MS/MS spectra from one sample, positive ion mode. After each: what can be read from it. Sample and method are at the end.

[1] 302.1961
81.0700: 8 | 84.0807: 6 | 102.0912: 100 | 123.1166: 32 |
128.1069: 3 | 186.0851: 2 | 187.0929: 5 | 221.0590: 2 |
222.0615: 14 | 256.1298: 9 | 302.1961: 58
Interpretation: Peaks explained: 123.1166 C9H15+, 102.0912 C5H12NO+, 81.0700 C6H9+. [M+H]+ of C15H27NO5; best candidate, uncertain: CC1(C)CC(OC(=O)CCC(=O)O)CC(C)(C)N1CCO. Estimated probability 0.54. Retention time: 44 s.
Ranked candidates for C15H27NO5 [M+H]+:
0.54 CC1(C)CC(OC(=O)CCC(=O)O)CC(C)(C)N1CCO
0.07 CC1(C)CC(O)CC(C)(C)N1CCOC(=O)CCC(=O)O
0.03 CCON1C(C)(C)CC(OC(=O)CCC(=O)O)CC1(C)C
0.36 something else

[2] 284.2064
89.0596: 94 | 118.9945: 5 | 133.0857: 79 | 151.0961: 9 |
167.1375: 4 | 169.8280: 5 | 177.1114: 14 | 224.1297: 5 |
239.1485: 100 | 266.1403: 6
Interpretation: Fragments: 239.1485 C10H23O6+, 151.0961 C6H15O4+, 133.0857 C6H13O3+, 89.0596 C4H9O2+. [M+NH4]+ of C12H26O6; best candidate, uncertain: 3,6,9,12,15-Pentaoxaheptadecan-1-ol, CCOCCOCCOCCOCCOCCO. Likely class: Organooxygen compounds. Estimated probability 0.54. Retention time: 45 s.
Ranked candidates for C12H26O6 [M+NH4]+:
0.54 3,6,9,12,15-Pentaoxaheptadecan-1-ol, CCOCCOCCOCCOCCOCCO
0.46 something else

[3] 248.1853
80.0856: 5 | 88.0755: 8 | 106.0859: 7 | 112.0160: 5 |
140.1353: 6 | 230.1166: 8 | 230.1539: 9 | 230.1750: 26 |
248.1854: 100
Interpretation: Fragments: 230.1750 C12H24NO3+, 88.0755 C4H10NO+. Tentative composition C12H26NO4+. Estimated probability 0.85. Retention time: 46 s.
Ranked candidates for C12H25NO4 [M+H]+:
0.06 2-hexyl-2-(hydroxymethyl)piperidine-3,4,5-triol, CCCCCCC1(CO)NCC(O)C(O)C1O
0.06 CCCCCCC(O)C1NC(CO)C(O)C1O
0.05 CCCCC(O)CCC(=O)N(CCO)CCO (in silico)
0.83 something else

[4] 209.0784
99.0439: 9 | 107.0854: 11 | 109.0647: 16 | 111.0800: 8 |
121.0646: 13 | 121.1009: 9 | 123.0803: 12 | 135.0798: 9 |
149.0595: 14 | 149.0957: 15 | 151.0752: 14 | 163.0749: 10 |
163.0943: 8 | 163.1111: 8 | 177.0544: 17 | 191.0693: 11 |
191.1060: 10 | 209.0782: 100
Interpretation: Likely formula C9H14O4 ([M+Na]+, ion C9H14NaO4+). Another ion of the same compound would help confirm this. Estimated probability 0.89. Retention time: 47 s.

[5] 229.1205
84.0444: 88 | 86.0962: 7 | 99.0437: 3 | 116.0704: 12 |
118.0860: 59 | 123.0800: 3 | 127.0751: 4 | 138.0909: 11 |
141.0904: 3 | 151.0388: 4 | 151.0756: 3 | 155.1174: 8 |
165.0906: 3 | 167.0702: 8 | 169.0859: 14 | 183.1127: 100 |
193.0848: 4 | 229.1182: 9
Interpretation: Fragments with one fitting formula: 86.0962 C5H12N+. Retention time: 47 s.

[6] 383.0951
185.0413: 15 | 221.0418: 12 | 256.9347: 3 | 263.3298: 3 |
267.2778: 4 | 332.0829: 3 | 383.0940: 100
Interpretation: Assigned ions: 221.0418 C9H10NaO5+, 185.0413 C6H10NaO5+. Tentative composition C15H20NaO10+. Estimated probability 0.82. Retention time: 53 s.
Ranked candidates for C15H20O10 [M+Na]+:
0.06 Glucosyringic acid, COc1cc(C(=O)O)cc(OC)c1OC1OC(CO)C(O)C(O)C1O
0.06 COc1cc(C(=O)OC2OC(CO)C(O)C(O)C2O)cc(O)c1OC
0.06 Benzoic acid + 1O, 2MeO, O-Hex, COc1cc(C(=O)OC2OC(CO)C(O)C(O)C2O)cc(OC)c1O
0.04 COc1cc(C(=O)O)c(OC)cc1OC1OC(CO)C(O)C(O)C1O (in silico)
0.04 COc1cc(C(=O)O)cc(CO)c1OC1OC(CO)C(O)C(O)C1O
0.74 something else

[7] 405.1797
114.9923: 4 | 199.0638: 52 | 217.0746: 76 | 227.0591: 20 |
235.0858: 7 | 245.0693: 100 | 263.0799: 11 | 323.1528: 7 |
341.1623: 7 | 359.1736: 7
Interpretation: Formula candidates: C15H35O8P2+ (96% of fragment height); C16H29N4O6S+ (96% of fragment height); C20H31NaO5P+ (100% of fragment height). Retention time: 55 s.

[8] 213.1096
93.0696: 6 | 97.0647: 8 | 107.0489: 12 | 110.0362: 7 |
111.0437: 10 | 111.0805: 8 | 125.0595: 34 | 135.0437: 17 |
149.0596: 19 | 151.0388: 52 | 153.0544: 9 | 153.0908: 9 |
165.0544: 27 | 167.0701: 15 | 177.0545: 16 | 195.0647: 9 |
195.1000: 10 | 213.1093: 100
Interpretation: Tentative composition C9H18NaO4+. A better scan would help confirm this. Retention time: 57 s.

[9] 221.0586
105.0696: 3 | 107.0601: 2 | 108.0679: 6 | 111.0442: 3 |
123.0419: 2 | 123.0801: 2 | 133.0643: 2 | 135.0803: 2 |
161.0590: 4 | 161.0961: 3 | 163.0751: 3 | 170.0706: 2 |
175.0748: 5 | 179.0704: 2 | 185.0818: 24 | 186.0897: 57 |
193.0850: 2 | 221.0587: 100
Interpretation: Likely formula C10H9ClN4 ([M+H]+, ion C10H10ClN4+). A better scan would help confirm this. Estimated probability 0.78. Retention time: 58 s.

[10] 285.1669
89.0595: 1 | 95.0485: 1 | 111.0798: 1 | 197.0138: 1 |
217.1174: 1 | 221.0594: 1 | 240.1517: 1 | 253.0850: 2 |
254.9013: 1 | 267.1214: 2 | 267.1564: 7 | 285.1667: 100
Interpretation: Assigned ions: 267.1564 C13H24NaO4+, 111.0798 C7H11O+, 95.0485 C6H7O+, 89.0595 C4H9O2+. Tentative composition C13H26NaO5+. Retention time: 61 s.

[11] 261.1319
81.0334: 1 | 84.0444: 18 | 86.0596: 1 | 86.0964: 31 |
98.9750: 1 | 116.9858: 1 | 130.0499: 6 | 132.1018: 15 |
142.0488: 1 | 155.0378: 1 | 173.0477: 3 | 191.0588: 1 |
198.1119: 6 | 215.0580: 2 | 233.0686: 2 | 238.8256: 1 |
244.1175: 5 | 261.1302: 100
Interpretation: Fragments with one fitting formula: 132.1018 C6H14NO2+, 86.0964 C5H12N+, 84.0444 C4H6NO+. Possible markers: 86.0964 (leucine or isoleucine immonium), 84.0444 (glutamate or glutamine fragment). Retention time: 62 s.

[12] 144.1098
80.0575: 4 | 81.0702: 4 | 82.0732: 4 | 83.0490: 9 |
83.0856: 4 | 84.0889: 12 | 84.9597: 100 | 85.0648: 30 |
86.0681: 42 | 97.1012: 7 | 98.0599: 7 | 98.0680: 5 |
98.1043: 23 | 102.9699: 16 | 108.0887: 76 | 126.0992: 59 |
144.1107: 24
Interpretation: Ion formula C8H15O2+; adduct and structure open. The selected precursor is its M+1 isotope peak. Retention time: 62 s.

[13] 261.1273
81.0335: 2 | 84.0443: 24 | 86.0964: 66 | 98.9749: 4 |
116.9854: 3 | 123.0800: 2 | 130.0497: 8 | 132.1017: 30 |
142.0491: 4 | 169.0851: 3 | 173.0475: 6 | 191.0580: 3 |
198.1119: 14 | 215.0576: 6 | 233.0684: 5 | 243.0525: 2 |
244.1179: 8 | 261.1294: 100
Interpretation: Formula candidates: C11H21N2O3S+ (65% of fragment height). Fragments with one fitting formula: 142.0491 C6H8NO3+, 132.1017 C6H14NO2+, 130.0497 C5H8NO3+, 86.0964 C5H12N+, 84.0443 C4H6NO+. Possible markers: 86.0964 (leucine or isoleucine immonium), 84.0443 (glutamate or glutamine fragment). Retention time: 64 s.

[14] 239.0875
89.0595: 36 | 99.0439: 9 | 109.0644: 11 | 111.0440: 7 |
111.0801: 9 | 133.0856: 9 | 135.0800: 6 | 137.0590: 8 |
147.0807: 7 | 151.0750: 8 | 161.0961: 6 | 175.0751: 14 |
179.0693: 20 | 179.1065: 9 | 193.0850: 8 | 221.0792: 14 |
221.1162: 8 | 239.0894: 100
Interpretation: Fragment formulas: 179.0693 C10H11O3+, 111.0801 C7H11O+, 109.0644 C7H9O+, 89.0595 C4H9O2+. Likely formula C10H16O5 ([M+Na]+, ion C10H16NaO5+). Estimated probability 0.84. Retention time: 68 s.

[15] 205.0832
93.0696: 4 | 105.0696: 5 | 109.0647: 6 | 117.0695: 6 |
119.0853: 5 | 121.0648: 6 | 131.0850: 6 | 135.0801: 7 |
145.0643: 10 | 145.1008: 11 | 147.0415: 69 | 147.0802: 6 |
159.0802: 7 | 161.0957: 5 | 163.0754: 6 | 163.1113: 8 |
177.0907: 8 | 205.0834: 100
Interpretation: Main product ions: 147.0415 C7H8NaO2+, 145.0643 C10H9O+. Tentative composition C10H14NaO3+. Estimated probability 0.73. Retention time: 76 s.
Ranked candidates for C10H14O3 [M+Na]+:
0.09 2,2,6-trimethyl-7,7a-dihydro-3aH-1,3-benzodioxol-4-one, CC1=CC(=O)C2OC(C)(C)OC2C1
0.07 2,2-dimethyl-4,4a,8,8a-tetrahydro-1,3-benzodioxin-5-one, CC1(C)OCC2C(=O)C=CCC2O1
0.06 5-[(4S)-2,2-dimethyl-1,3-dioxolan-4-yl]penta-2,4-dienal, CC1(C)OCC(C=CC=CC=O)O1
0.04 2,2,3a-trimethyl-4,7a-dihydro-1,3-benzodioxol-5-one, CC1(C)OC2C=CC(=O)CC2(C)O1
0.03 2,2,7a-trimethyl-3a,4-dihydro-1,3-benzodioxol-5-one, CC1(C)OC2CC(=O)C=CC2(C)O1
0.71 something else

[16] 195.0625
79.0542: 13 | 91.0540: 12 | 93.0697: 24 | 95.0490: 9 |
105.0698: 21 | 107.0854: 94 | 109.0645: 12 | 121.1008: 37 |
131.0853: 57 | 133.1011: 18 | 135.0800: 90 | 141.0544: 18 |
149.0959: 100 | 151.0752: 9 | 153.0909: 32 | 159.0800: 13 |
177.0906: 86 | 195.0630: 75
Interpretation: Peaks explained: 141.0544 C7H9O3+, 93.0697 C7H9+. Tentative composition C8H12NaO4+. Retention time: 78 s.

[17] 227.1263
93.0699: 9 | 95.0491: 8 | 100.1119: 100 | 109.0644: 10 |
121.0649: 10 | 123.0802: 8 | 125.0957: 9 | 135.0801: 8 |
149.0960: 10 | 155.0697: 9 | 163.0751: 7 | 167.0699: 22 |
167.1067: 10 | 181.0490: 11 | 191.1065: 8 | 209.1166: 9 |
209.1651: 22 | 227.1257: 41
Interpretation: Main product ions: 167.0699 C9H11O3+, 121.0649 C8H9O+. Likely formula C12H18O4 ([M+H]+, ion C12H19O4+). Retention time: 81 s.

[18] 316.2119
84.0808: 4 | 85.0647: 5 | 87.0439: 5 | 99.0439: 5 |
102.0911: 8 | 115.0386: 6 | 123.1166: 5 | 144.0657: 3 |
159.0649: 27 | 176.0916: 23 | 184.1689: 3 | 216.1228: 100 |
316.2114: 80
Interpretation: Main product ions: 216.1228 C10H18NO4+, 176.0916 C7H14NO4+, 159.0649 C7H11O4+. [M+H]+ of C16H29NO5; best candidate, uncertain: COC(=O)CCC(=O)OCCN1C(C)(C)CC(O)CC1(C)C. Estimated probability 0.66. Retention time: 86 s.
Ranked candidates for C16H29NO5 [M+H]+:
0.66 COC(=O)CCC(=O)OCCN1C(C)(C)CC(O)CC1(C)C
0.06 C=C(CC(=O)OC)OOCCN1C(C)(C)CC(O)CC1(C)C
0.03 COC(=O)CCC(=O)OCCN1C(C)(C)CCC(O)C1(C)C
0.25 something else

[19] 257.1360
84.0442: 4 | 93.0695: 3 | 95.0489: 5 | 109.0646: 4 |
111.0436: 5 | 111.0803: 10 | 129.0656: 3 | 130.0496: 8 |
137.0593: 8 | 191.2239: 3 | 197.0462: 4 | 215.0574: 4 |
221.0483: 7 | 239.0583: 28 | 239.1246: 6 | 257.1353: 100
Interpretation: Tentative composition C11H22NaO5+. A better scan would help confirm this. Retention time: 86 s.

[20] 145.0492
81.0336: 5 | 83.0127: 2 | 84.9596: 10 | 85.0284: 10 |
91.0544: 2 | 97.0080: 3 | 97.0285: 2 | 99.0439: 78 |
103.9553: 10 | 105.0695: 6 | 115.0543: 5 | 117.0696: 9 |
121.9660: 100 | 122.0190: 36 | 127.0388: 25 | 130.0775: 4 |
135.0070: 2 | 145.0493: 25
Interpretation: Assigned ions: 127.0388 C6H7O3+, 99.0439 C5H7O2+, 85.0284 C4H5O2+, 81.0336 C5H5O+. Ion formula C6H9O4+; adduct and structure open. Retention time: 88 s.

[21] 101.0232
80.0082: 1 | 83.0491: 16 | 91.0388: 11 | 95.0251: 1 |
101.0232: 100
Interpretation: Tentative composition C4H5O3+. Retention time: 94 s.

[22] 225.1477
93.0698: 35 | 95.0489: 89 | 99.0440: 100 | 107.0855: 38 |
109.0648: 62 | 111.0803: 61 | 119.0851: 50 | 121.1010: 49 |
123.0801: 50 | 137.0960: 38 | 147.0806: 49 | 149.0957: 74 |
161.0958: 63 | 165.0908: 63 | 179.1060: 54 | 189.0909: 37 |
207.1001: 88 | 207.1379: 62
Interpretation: Fragments: 161.0958 C11H13O+, 149.0957 C10H13O+, 99.0440 C5H7O2+, 95.0489 C6H7O+. Likely formula C13H20O3 ([M+H]+, ion C13H21O3+). Estimated probability 0.87. Retention time: 95 s.

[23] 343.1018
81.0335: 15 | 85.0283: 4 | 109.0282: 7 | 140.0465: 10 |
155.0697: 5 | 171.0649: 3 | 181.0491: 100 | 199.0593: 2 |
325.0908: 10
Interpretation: Fragment formulas: 181.0491 C9H9O4+, 81.0335 C5H5O+. Tentatively COc1cc(C(=O)OCC2OC(O)C(O)C(O)C2O)cc(OC)c1O or a related isomer (C15H20O10, [M+H-H2O]+). Estimated probability 0.59. Retention time: 97 s.
Ranked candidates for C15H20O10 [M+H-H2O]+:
0.59 COc1cc(C(=O)OCC2OC(O)C(O)C(O)C2O)cc(OC)c1O
0.05 Benzoic acid + 1O, 2MeO, O-Hex, COc1cc(C(=O)OC2OC(CO)C(O)C(O)C2O)cc(OC)c1O
0.36 something else

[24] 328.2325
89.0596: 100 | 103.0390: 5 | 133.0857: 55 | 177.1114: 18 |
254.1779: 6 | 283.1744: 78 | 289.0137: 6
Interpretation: Fragment formulas: 283.1744 C12H27O7+, 177.1114 C8H17O4+, 133.0857 C6H13O3+, 89.0596 C4H9O2+. [M+NH4]+ of C14H30O7; best candidate, uncertain: CCOCCOCCOCCOCCOCCOCCO. Likely class: Organooxygen compounds. Estimated probability 0.63. Retention time: 104 s.
Ranked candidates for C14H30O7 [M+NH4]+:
0.63 CCOCCOCCOCCOCCOCCOCCO
0.37 something else

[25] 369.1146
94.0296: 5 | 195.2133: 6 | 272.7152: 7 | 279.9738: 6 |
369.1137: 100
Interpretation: Tentative composition C15H22NaO9+. A better scan would help confirm this. Retention time: 110 s.

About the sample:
Source given for the study: Homo sapiens
Instrument: Q Exactive
This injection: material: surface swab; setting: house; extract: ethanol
Project: Homechem LCMS data
Repository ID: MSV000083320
